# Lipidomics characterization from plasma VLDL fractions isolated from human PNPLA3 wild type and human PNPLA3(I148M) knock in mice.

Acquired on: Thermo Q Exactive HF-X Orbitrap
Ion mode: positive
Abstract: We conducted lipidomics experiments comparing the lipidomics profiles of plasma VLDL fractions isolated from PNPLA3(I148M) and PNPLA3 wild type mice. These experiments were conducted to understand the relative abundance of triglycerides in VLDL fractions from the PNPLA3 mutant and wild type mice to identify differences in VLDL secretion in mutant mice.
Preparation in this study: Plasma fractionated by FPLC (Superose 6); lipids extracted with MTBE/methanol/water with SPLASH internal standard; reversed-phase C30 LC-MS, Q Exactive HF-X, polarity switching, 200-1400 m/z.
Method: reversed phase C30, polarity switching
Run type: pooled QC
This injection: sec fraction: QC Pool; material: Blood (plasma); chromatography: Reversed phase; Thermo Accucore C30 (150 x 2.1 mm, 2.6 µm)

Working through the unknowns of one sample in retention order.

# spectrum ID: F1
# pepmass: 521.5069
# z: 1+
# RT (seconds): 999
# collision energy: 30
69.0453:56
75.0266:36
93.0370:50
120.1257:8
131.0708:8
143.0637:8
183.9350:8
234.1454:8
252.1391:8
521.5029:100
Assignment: Small ions: 131.0708 C6H11O3+, 69.0453 C3H5N2+.

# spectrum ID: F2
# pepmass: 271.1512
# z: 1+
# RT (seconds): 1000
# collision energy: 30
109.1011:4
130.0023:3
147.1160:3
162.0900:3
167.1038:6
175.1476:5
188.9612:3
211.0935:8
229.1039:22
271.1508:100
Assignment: Losses from the precursor: C3H6 to 229.1039. Small ions: 109.1011 C8H13+.

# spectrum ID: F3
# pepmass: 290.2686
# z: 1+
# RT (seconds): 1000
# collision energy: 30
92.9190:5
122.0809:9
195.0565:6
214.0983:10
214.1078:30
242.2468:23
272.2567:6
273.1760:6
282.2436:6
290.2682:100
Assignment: Tentative composition C16H36NO3+.

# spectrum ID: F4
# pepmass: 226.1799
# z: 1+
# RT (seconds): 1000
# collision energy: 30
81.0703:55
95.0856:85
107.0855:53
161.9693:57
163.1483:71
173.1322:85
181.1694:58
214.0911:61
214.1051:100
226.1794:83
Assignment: Tentative composition C13H24NO2+. Some main peaks are unassigned, so the spectrum may be mixed.

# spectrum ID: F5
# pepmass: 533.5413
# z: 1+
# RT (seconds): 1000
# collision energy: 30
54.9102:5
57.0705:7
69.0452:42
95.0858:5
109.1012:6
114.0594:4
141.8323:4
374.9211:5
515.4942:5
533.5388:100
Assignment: Small ions: 109.1012 C8H13+, 95.0858 C7H11+, 69.0452 C3H5N2+. Formula candidates: C35H69N2O+, score 0.10.

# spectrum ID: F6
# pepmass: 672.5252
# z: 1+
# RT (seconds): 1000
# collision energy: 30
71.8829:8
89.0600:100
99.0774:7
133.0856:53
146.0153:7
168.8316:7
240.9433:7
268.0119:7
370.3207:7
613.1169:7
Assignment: Ion C34H74NO11+, likely [M+NH4]+ of C34H70O11; structure open.
Chance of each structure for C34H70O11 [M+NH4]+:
CCCCCCCCCCCCCCOCCOCCOCCOCCOCCOCCOCCOCCOCCOCCO: 17%
CCCCCCCOCCOCCOCCOCCOCCOCCOCCOCCOCCOCCOCCCCCCC: 5%
CCCCCCCCOCCOCCOCCOCCOCCOCCOCCOCCOCCOCCOCCCCCC: 5%
none of these: 73%
Annotated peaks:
89.0600 = C4H9O2+
133.0856 = C6H13O3+

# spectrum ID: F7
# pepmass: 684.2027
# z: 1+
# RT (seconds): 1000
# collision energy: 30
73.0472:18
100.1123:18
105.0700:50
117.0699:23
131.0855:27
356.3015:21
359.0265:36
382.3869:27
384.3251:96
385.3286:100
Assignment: Small ions: 131.0855 C10H11+, 117.0699 C9H9+, 105.0700 C8H9+, 100.1123 C6H14N+. The spectrum may be mixed.

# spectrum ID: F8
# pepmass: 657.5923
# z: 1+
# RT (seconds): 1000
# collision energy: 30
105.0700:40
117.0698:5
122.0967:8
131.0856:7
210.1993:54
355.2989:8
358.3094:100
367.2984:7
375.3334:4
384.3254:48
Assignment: Tentative composition C42H77N2O3+.

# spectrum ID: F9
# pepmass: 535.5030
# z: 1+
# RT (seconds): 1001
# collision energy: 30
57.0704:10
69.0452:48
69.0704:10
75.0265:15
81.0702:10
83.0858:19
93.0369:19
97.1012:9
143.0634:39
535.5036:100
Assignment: Small ions: 97.1012 C7H13+, 83.0858 C6H11+, 81.0702 C6H9+, 69.0704 C5H9+, 69.0452 C3H5N2+, 57.0704 C4H9+.

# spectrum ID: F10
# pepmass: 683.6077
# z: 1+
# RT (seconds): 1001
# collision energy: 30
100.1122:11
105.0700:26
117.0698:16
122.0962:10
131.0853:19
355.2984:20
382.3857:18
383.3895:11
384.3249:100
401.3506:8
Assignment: Small ions: 131.0853 C10H11+, 122.0962 C8H12N+, 117.0698 C9H9+, 105.0700 C8H9+, 100.1122 C6H14N+.

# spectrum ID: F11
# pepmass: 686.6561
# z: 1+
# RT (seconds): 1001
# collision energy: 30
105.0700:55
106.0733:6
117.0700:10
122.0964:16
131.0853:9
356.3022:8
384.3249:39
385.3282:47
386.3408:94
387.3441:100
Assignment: Small ions: 131.0853 C10H11+, 122.0964 C8H12N+, 117.0700 C9H9+, 105.0700 C8H9+. The spectrum may be mixed.

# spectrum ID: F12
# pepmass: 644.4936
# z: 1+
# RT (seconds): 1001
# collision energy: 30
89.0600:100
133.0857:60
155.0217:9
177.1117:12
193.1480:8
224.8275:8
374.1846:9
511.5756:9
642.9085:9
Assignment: Ion C32H70NO11+, likely [M+NH4]+ of C32H66O11; structure open. Class: Organooxygen compounds.
Chance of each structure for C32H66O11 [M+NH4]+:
CCCCCCCCCCCCOCCOCCOCCOCCOCCOCCOCCOCCOCCOCCO: 20%
CC(C)CC(C)CC(CC(C)C)OCCOCCOCCOCCOCCOCCOCCOCCOCCOCCO: 6%
CCCCCCCCCCC(C)OCCOCCOCCOCCOCCOCCOCCOCCOCCOCCO (in silico): 4%
none of these: 70%
Annotated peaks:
89.0600 = C4H9O2+
133.0857 = C6H13O3+
177.1117 = C8H17O4+

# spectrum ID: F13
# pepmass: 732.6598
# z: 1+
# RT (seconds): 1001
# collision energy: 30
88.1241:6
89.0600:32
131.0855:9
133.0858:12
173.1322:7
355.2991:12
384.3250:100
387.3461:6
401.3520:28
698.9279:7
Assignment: Small ions: 173.1322 C13H17+, 133.0858 C6H13O3+, 131.0855 C10H11+, 89.0600 C4H9O2+.

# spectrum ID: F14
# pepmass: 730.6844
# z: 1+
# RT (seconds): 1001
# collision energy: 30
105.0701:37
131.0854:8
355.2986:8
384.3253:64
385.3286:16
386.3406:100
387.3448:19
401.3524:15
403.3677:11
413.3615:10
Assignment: Small ions: 131.0854 C10H11+, 105.0701 C8H9+.

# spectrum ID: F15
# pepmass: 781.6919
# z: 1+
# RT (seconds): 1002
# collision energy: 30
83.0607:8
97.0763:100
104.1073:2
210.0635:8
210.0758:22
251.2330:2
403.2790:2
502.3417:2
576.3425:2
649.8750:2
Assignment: Small ions: 97.0763 C5H9N2+, 83.0607 C4H7N2+.
